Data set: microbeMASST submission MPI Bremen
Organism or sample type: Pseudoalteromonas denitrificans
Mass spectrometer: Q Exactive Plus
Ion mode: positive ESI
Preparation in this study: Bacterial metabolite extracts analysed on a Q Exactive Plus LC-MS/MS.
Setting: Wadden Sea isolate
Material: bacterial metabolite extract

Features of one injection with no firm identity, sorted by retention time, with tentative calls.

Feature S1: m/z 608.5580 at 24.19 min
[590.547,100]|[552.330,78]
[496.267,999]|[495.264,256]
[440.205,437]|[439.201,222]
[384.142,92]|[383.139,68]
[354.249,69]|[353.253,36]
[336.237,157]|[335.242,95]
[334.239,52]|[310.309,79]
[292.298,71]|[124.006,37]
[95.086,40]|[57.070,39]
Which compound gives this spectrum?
Best ion formula, uncertain: C38H74NO4+. Much of the strong signal is not assigned to this ion.

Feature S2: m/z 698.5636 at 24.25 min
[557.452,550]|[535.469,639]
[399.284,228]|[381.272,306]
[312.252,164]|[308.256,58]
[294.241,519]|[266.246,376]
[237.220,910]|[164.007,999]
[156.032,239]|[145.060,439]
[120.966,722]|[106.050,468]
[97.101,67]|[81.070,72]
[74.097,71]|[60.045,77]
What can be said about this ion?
Best ion formula, uncertain: C39H76N3O7+. A better scan would help confirm this. (p = 0.84).
Peak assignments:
557.452 = C31H61N2O6+
399.284 = C21H39N2O5+
312.252 = C18H34NO3+
308.256 = C19H34NO2+
294.241 = C18H32NO2+
266.246 = C17H32NO+
237.220 = C16H29O+
145.060 = C5H9N2O3+
106.050 = C3H8NO3+
97.101 = C7H13+
81.070 = C6H9+
74.097 = C4H12N+
60.045 = C2H6NO+

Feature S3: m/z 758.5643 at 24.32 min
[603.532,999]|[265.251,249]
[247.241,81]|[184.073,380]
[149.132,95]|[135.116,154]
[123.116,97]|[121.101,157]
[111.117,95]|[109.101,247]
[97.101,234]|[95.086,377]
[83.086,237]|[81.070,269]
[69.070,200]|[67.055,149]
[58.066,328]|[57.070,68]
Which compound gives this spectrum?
Ion C42H81NO8P+, likely [M+H]+ of C42H80NO8P; structure open. Class: Glycerophospholipids. (p = 0.98).
Peak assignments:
603.532 = C39H71O4+
265.251 = C18H33O+
247.241 = C18H31+
184.073 = C5H15NO4P+
149.132 = C11H17+
135.116 = C10H15+
123.116 = C9H15+
121.101 = C9H13+
111.117 = C8H15+
109.101 = C8H13+
97.101 = C7H13+
95.086 = C7H11+
83.086 = C6H11+
81.070 = C6H9+
69.070 = C5H9+
67.055 = C5H7+
58.066 = C3H8N+
57.070 = C4H9+
Structure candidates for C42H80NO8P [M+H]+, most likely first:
0.30 CCCCCCCCC=CCCCCCCCC(=O)OCC(COP(=O)(O)OCCNC)OC(=O)CCCCCCCC=CCCCCCCCC
0.03 CCCCCCCCC=CCCCCCCCC(=O)OCC(COP(=O)(O)OCCCN)OC(=O)CCCCCCCC=CCCCCCCCC
0.67 other

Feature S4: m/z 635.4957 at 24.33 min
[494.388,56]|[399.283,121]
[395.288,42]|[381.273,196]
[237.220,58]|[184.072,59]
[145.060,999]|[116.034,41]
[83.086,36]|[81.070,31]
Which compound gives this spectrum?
Best ion formula, uncertain: C37H67N2O6+. (p = 0.51).
Peak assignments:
399.283 = C21H39N2O5+
381.273 = C21H37N2O4+
237.220 = C16H29O+
145.060 = C5H9N2O3+
116.034 = C4H6NO3+

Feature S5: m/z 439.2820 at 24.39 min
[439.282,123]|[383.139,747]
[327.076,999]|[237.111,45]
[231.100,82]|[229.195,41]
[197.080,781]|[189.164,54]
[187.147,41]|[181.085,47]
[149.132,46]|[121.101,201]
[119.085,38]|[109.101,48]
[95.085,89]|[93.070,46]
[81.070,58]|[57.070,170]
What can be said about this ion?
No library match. Formula: undetermined. By mass alone: 121.101 C9H13+, 95.085 C7H11+, 81.070 C6H9+, 57.070 C4H9+.

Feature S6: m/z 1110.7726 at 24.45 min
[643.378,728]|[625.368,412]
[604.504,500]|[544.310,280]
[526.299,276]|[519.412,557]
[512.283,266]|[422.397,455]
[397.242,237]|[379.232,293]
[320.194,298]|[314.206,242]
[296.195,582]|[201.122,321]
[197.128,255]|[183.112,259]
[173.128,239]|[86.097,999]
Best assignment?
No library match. Formula: undetermined. By mass alone: 86.097 C5H12N+. Commonly read as 86.097 (leucine or isoleucine immonium), though other structures fit.

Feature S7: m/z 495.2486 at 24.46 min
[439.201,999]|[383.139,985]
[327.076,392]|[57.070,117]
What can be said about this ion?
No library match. Ranked ion formulas (unconfirmed): C25H39N2O6S+, score 0.12. By mass alone: 57.070 C4H9+.

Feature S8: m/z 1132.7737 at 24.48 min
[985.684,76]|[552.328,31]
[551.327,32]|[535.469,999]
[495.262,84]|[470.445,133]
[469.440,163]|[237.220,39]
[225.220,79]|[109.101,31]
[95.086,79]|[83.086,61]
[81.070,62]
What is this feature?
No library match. Formula: undetermined. By mass alone: 95.086 C7H11+, 83.086 C6H11+, 81.070 C6H9+.
